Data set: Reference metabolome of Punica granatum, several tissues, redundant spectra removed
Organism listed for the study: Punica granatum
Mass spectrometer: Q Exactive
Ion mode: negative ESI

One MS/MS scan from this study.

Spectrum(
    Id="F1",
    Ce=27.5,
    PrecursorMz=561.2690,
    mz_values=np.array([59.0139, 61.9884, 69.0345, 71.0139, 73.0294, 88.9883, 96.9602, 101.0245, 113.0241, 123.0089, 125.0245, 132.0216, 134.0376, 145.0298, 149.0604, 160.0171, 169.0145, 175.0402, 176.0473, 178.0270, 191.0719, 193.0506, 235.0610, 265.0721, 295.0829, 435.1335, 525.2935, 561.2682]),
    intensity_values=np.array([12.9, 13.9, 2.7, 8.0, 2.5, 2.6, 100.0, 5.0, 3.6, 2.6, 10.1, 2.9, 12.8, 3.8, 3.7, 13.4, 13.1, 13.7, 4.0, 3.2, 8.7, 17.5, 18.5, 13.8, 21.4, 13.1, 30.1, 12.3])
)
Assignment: Losses from the precursor: HCl to 525.2935. Low-mass fragments fit 125.0245 C6H5O3-, 71.0139 C3H3O2-, 59.0139 C2H3O2-.
